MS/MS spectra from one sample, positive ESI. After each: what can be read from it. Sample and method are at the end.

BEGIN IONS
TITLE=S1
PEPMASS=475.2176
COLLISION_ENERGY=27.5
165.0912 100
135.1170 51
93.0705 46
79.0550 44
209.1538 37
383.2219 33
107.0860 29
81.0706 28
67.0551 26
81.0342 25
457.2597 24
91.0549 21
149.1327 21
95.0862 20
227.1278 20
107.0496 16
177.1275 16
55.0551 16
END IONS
Tentative composition C22H35O11+. Estimated probability 0.83.

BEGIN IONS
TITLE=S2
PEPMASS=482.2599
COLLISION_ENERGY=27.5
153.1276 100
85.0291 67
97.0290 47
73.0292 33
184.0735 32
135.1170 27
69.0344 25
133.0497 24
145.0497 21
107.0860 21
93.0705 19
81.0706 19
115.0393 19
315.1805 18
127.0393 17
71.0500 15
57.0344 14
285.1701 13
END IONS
Tentative formulas, best first: C21H40NO11+ (78% of fragment height). Assuming C21H40NO11+: fragment formulas: 153.1276 C10H17O+, 135.1170 C10H15+, 97.0290 C5H5O2+, 85.0291 C4H5O2+, 73.0292 C3H5O2+, 69.0344 C4H5O+. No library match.

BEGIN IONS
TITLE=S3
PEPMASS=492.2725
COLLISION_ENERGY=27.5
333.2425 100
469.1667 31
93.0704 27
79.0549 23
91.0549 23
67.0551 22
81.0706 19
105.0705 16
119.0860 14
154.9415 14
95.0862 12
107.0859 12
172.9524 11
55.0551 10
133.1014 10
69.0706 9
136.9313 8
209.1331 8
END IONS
Tentative composition C23H43NO8P+. Estimated probability 0.78.

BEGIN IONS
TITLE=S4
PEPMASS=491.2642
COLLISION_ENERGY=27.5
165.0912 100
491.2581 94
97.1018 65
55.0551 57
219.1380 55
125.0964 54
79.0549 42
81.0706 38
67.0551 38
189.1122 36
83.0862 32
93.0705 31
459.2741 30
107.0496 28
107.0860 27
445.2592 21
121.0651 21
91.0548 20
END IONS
Neutral losses: CH2O2 to 445.2592. Fragments with one fitting formula: 125.0964 C8H13O+, 97.1018 C7H13+, 79.0549 C6H7+. No confident formula. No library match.

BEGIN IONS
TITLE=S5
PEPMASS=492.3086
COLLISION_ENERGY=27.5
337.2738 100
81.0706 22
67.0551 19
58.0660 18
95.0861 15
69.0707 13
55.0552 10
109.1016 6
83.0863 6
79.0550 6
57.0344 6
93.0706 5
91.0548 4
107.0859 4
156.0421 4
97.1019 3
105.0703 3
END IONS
C24H47NO7P+; most likely C24H46NO7P as [M+H]+. No structure assigned. Estimated probability 0.82.
Structure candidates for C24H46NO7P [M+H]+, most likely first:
- CCCCCC=CCC=CCCCCCCCC(=O)OC(CO)COP(=O)(O)OCCNC (in silico) (9%)
- CCCCCC=CCC=CCCCCCCCC(=O)OCC(O)COP(=O)(O)OCCNC (in silico) (6%)
- other (85%)

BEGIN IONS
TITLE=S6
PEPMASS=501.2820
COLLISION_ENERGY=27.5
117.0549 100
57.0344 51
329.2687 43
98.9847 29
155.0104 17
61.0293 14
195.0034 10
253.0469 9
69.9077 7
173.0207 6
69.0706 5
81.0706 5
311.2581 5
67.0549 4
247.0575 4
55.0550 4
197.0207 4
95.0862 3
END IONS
Fragments with one fitting formula: 117.0549 C5H9O3+, 69.0706 C5H9+. No confident formula. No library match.

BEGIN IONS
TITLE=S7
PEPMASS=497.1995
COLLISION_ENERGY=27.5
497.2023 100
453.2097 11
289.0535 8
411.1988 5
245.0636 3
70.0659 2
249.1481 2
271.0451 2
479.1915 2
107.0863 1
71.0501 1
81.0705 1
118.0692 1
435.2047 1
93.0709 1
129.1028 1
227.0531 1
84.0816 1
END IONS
Neutral losses: CO2 to 453.2097, C3H2O3 to 411.1988. Fragments with one fitting formula: 129.1028 C6H13N2O+, 107.0863 C8H11+, 81.0705 C6H9+. Tentative formulas, best first: C20H29N6O9+ (76% of fragment height). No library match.

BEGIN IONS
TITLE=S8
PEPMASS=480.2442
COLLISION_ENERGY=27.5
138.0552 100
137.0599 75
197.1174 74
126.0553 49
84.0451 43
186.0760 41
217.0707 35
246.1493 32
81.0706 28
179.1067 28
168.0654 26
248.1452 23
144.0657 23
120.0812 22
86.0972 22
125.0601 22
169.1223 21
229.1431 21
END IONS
Assigned ions: 197.1174 C11H17O3+, 186.0760 C8H12NO4+, 138.0552 C7H8NO2+, 137.0599 C8H9O2+, 126.0553 C6H8NO2+, 84.0451 C4H6NO+. C21H38NO11+; most likely C21H37NO11 as [M+H]+. No structure assigned. Estimated probability 0.70.
Structure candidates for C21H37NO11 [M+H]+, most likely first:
- CCCCOC1C(C(O)COC2OC(CO)C(O)C(O)C2NC(C)=O)OC2OC(C)(C)OC21 (in silico) (9%)
- CC(=O)NC1C(OC(C)C)OC(CO)C(O)C1OC1CC(C(=O)O)C(OC(C)C)C(O)C1O (8%)
- CC(=O)NC1C(OC2C(C(=O)O)OC(C(C)C)C(O)C2O)OC(CO)C(O)C1OC(C)(C)C (6%)
- CC(=O)NC1C(OC(C)C)OC(CO)C(O)C1OC1OC(C(=O)O)C(C(C)(C)C)C(O)C1O (5%)
- CC(=O)NC1C(OC2C(C(=O)O)OC(C(C)(C)C)C(O)C2O)OC(CO)C(O)C1OC(C)C (4%)
- other (68%)

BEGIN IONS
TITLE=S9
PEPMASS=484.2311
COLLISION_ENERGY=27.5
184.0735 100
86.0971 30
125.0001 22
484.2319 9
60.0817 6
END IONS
C20H39NO10P+; most likely C20H38NO10P as [M+H]+. No structure assigned. Estimated probability 0.95.
Structure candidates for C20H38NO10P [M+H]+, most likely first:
- CCCCCC(=O)OCC(COP(=O)([O-])OCC[N+](C)(C)C)OC(=O)CCCCC(=O)O (in silico) (4%)
- CCCCCCC(=O)OCC(COP(=O)([O-])OCC[N+](C)(C)C)OC(=O)CCCC(=O)O (in silico) (4%)
- CCCCCC(=O)OC(COC(=O)CCCCC(=O)O)COP(=O)([O-])OCC[N+](C)(C)C (in silico) (3%)
- other (89%)

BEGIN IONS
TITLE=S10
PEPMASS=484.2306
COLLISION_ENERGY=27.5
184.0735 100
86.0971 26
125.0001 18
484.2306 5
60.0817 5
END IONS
Main product ions: 184.0735 C5H15NO4P+, 125.0001 C2H6O4P+, 86.0971 C5H12N+. C20H39NO10P+; most likely C20H38NO10P as [M+H]+. No structure assigned. Class: Glycerophospholipids. Estimated probability 0.95.
Structure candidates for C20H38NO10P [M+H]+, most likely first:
- CCCCCC(=O)OCC(COP(=O)([O-])OCC[N+](C)(C)C)OC(=O)CCCCC(=O)O (in silico) (4%)
- CCCCCCC(=O)OCC(COP(=O)([O-])OCC[N+](C)(C)C)OC(=O)CCCC(=O)O (in silico) (4%)
- CCCCCC(=O)OC(COC(=O)CCCCC(=O)O)COP(=O)([O-])OCC[N+](C)(C)C (in silico) (3%)
- other (89%)

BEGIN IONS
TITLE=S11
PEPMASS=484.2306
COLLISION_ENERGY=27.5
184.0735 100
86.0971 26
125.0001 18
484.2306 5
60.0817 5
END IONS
Fragment formulas: 184.0735 C5H15NO4P+, 125.0001 C2H6O4P+, 86.0971 C5H12N+. C20H39NO10P+; most likely C20H38NO10P as [M+H]+. No structure assigned. Class: Glycerophospholipids. Estimated probability 0.95.
Structure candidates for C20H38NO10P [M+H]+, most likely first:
- CCCCCC(=O)OCC(COP(=O)([O-])OCC[N+](C)(C)C)OC(=O)CCCCC(=O)O (in silico) (4%)
- CCCCCCC(=O)OCC(COP(=O)([O-])OCC[N+](C)(C)C)OC(=O)CCCC(=O)O (in silico) (4%)
- CCCCCC(=O)OC(COC(=O)CCCCC(=O)O)COP(=O)([O-])OCC[N+](C)(C)C (in silico) (3%)
- other (89%)

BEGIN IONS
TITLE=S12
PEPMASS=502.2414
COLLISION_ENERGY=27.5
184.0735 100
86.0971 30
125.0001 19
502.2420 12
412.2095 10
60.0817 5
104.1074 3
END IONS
Fragments with one fitting formula: 86.0971 C5H12N+. Tentative formulas, best first: C20H41NO11P+ (84% of fragment height); C25H37NNaO8+ (84% of fragment height). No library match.

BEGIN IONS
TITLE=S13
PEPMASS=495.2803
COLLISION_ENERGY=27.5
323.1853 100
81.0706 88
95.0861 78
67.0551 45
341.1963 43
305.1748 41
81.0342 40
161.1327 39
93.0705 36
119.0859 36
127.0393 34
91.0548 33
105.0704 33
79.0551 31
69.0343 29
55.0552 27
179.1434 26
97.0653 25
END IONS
Fragments with one fitting formula: 95.0861 C7H11+, 81.0706 C6H9+, 81.0342 C5H5O+. No confident formula. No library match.

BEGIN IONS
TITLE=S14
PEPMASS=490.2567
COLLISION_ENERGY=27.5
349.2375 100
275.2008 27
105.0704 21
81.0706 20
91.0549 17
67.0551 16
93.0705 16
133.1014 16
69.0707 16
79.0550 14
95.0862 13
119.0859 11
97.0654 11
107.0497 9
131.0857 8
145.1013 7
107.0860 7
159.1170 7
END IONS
Neutral losses: C2H8NO4P to 349.2375. Main product ions: 349.2375 C21H33O4+, 275.2008 C18H27O2+, 105.0704 C8H9+. Tentative composition C23H41NO8P+. Estimated probability 0.81.

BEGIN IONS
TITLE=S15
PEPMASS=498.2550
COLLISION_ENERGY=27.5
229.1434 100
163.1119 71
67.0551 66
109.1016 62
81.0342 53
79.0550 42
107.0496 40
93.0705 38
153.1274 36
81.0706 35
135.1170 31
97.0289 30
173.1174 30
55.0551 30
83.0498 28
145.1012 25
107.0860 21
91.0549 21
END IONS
Assigned ions: 229.1434 C12H21O4+, 163.1119 C11H15O+, 109.1016 C8H13+, 67.0551 C5H7+. C21H40NO12+; most likely C21H36O12 as [M+NH4]+. No structure assigned. Estimated probability 0.79.

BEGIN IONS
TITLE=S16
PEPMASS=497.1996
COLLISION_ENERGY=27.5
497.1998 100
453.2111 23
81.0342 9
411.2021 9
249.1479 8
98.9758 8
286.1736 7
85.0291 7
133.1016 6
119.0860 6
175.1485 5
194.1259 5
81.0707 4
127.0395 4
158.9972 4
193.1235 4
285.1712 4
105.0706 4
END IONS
Neutral losses: CO2 to 453.2111. Tentative composition C22H34NaO11+. Estimated probability 0.57.

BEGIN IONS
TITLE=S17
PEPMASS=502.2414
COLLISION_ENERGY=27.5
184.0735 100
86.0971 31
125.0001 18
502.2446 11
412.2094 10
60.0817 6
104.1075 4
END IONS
Fragments with one fitting formula: 86.0971 C5H12N+. Tentative formulas, best first: C20H41NO11P+ (76% of fragment height); C25H37NNaO8+ (79% of fragment height). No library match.

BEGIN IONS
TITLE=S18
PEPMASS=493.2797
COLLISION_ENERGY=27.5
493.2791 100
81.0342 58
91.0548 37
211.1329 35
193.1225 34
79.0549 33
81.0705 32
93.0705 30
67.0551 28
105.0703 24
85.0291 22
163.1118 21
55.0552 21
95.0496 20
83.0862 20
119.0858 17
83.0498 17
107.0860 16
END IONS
Tentative composition C27H41O8+. Estimated probability 0.81.

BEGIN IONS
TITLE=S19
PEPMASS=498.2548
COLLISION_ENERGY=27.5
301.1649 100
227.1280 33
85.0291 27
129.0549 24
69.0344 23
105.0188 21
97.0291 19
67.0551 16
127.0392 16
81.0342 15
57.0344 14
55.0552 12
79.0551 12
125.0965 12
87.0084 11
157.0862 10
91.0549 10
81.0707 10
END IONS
Assigned ions: 301.1649 C15H25O6+, 227.1280 C12H19O4+, 129.0549 C6H9O3+, 85.0291 C4H5O2+. C21H40NO12+; most likely C21H36O12 as [M+NH4]+. No structure assigned. Estimated probability 0.78.

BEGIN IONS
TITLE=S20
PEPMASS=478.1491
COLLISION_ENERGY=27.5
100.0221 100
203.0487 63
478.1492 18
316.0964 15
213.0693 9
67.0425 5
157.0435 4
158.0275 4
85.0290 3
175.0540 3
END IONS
Neutral losses: C6H10O5 to 316.0964. Tentative formulas, best first: C18H28N3O10S+ (93% of fragment height). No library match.

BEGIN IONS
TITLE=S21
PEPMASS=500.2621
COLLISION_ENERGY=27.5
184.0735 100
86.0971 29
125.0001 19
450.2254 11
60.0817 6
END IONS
Tentative formulas, best first: C21H43NO10P+ (88% of fragment height); C26H39NNaO7+ (88% of fragment height). Assuming C21H43NO10P+: fragment formulas: 450.2254 C20H37NO8P+, 184.0735 C5H15NO4P+, 125.0001 C2H6O4P+, 86.0971 C5H12N+, 60.0817 C3H10N+. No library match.

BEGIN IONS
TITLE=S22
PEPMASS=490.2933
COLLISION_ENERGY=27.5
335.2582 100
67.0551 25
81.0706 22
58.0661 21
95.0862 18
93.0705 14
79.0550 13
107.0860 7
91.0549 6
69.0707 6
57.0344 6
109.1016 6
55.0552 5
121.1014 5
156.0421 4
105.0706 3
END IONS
Peaks explained: 335.2582 C21H35O3+, 95.0862 C7H11+, 93.0705 C7H9+, 81.0706 C6H9+, 67.0551 C5H7+, 58.0661 C3H8N+. C24H45NO7P+; most likely C24H44NO7P as [M+H]+. No structure assigned. Class: Glycerophospholipids. Estimated probability 0.87.
Structure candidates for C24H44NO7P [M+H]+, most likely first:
- CCC=CCC=CCC=CCCCCCCCC(=O)OCC(O)COP(=O)(O)OCCNC (in silico) (11%)
- CCC=CCC=CCC=CCCCCCCCC(=O)OC(CO)COP(=O)(O)OCCNC (in silico) (5%)
- other (84%)

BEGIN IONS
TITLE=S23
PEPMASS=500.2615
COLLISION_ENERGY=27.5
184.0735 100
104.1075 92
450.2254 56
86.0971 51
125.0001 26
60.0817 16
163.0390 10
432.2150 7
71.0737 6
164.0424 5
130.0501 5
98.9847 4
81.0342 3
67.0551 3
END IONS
Main product ions: 450.2254 C20H37NO8P+, 184.0735 C5H15NO4P+, 104.1075 C5H14NO+, 86.0971 C5H12N+. Tentatively the lipid LPC 13:1;O3 (C21H42NO10P, [M+H]+). Estimated probability 0.54.

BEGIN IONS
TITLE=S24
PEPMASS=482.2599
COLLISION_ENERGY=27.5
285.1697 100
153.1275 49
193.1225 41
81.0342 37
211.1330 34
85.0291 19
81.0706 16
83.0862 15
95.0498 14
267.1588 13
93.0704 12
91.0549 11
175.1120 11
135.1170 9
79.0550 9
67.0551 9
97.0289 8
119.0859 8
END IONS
Fragment formulas: 285.1697 C15H25O5+, 211.1330 C12H19O3+, 193.1225 C12H17O2+, 153.1275 C10H17O+, 85.0291 C4H5O2+, 81.0342 C5H5O+. C21H40NO11+; most likely C21H36O11 as [M+NH4]+. No structure assigned. Estimated probability 0.81.

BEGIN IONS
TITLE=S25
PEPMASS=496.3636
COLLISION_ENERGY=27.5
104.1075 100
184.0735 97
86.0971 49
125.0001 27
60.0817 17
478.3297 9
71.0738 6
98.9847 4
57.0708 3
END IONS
Fragments with one fitting formula: 104.1075 C5H14NO+, 86.0971 C5H12N+. No confident formula. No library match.

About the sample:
Species named by the depositors: Calystegia hederacea
Mass spectrometer: Q Exactive
Dataset: Reference metabolome of Calystegia hederacea, several tissues, redundant spectra removed
